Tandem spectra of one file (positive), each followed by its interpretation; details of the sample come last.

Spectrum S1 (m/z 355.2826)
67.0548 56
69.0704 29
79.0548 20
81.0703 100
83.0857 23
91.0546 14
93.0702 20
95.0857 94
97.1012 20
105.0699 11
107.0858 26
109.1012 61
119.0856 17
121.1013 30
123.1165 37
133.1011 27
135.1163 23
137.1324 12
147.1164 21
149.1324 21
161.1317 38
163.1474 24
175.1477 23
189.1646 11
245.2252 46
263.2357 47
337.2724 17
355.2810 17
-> Fragment formulas: 95.0857 C7H11+, 81.0703 C6H9+. Likely formula C21H38O4 ([M+H]+, ion C21H39O4+). Retention 640 s.

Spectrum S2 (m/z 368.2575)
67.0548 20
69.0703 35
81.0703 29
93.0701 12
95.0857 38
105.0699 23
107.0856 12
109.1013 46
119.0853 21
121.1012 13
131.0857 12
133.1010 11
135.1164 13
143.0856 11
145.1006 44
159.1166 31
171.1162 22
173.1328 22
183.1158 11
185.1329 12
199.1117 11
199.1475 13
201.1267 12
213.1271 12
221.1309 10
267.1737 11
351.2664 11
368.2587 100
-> Tentative composition C24H34NO2+. A better scan would help confirm this. Retention 641 s.

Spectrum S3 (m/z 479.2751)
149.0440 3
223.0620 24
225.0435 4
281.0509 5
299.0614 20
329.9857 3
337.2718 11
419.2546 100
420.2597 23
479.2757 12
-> Likely formula C28H40O5 ([M+Na]+, ion C28H40NaO5+). Retention 642 s.
Ranked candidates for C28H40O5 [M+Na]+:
  CC(=O)OC1CC2C(C)(C)C(=O)C=CC2(C)C2CCC3(C)C(=CCC3C(CO)CC=O)C12C: 0.19
  Aszonapyrone A, C=C1CCC2C(C)(CCC3C(C)(C)C(OC(C)=O)CCC32C)C1Cc1c(O)cc(C)oc1=O: 0.07
  Sartorypyrone A, C=C1CCC(OC(C)=O)C(C)(C)C1CCC(C)=CCCC(C)=CCc1c(O)cc(C)oc1=O: 0.06
  something else: 0.68

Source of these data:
The study covers: Bacteria, Fungi
Mass spectrometer: Q Exactive Plus
Study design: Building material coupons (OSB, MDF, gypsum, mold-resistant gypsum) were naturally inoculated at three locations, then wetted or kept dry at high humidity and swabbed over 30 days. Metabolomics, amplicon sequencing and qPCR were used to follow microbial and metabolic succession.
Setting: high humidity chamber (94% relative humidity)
Material: building material coupon swab
Study: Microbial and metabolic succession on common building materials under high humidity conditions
Keywords: metabolomics, built environment
MassIVE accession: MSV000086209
